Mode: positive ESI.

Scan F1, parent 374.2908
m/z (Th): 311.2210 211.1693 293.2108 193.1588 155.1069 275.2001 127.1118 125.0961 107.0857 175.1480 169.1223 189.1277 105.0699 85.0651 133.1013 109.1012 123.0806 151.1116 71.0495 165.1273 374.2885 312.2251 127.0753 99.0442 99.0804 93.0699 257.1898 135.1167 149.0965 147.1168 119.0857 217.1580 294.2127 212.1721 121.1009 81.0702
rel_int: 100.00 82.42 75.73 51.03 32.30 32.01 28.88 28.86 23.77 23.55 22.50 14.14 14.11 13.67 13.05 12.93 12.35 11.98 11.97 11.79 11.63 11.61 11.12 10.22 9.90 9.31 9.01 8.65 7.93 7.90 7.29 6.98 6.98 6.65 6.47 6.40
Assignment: Best ion formula, uncertain: C20H40NO5+. A better scan would help confirm this. Observed at 200 s.
Peaks: 71.0495 = C4H7O+; 81.0702 = C6H9+; 85.0651 = C5H9O+; 93.0699 = C7H9+; 99.0442 = C5H7O2+; 99.0804 = C6H11O+; 105.0699 = C8H9+; 107.0857 = C8H11+; 109.1012 = C8H13+; 119.0857 = C9H11+; 123.0806 = C8H11O+; 125.0961 = C8H13O+; 127.0753 = C7H11O2+; 127.1118 = C8H15O+; 133.1013 = C10H13+; 135.1167 = C10H15+; 147.1168 = C11H15+; 149.0965 = C10H13O+; 151.1116 = C10H15O+; 155.1069 = C9H15O2+; 165.1273 = C11H17O+; 169.1223 = C10H17O2+; 175.1480 = C13H19+; 189.1277 = C13H17O+; 193.1588 = C13H21O+; 211.1693 = C13H23O2+; 257.1898 = C18H25O+; 275.2001 = C18H27O2+; 293.2108 = C18H29O3+; 311.2210 = C18H31O4+; 374.2885 = C20H40NO5+ precursor

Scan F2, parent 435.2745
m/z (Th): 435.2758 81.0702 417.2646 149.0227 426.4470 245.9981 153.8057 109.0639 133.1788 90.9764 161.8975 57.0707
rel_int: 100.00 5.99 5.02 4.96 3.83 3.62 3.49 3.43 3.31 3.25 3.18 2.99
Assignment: Best ion formula, uncertain: C25H39O6+. Observed at 199 s.
Chance of each structure for C25H38O6 [M+H]+: 0.12 CCCCCCCCCCOC(=O)CCC1(C)OCC(COC(=O)c2ccccc2)O1; 0.88 other
Peaks: 57.0707 = C4H9+; 81.0702 = C6H9+; 109.0639 = C7H9O+; 149.0227 = C8H5O3+; 417.2646 = C25H37O5+; 435.2758 = C25H39O6+ precursor

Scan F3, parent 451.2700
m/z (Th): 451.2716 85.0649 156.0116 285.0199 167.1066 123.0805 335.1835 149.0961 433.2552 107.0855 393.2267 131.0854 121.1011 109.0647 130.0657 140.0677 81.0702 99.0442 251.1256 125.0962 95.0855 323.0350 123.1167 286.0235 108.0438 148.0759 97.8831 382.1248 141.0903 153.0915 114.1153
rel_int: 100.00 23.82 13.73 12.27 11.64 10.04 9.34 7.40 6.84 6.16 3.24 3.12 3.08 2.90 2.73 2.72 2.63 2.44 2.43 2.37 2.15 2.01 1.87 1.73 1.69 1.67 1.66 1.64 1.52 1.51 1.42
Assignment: Best ion formula, uncertain: C25H39O7+. A better scan would help confirm this. Observed at 199 s.
Peaks: 81.0702 = C6H9+; 85.0649 = C5H9O+; 95.0855 = C7H11+; 99.0442 = C5H7O2+; 107.0855 = C8H11+; 109.0647 = C7H9O+; 123.0805 = C8H11O+; 123.1167 = C9H15+; 125.0962 = C8H13O+; 131.0854 = C10H11+; 141.0903 = C8H13O2+; 149.0961 = C10H13O+; 153.0915 = C9H13O2+; 167.1066 = C10H15O2+; 335.1835 = C19H27O5+; 393.2267 = C22H33O6+; 451.2716 = C25H39O7+ precursor

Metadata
Species: Homo sapiens
Mass spectrometer: Q Exactive
Preparation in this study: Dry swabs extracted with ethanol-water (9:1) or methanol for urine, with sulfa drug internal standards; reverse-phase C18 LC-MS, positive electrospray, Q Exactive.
Method: C18 positive ESI, Q Exactive
Title: Amerindians UrbanizationGradient
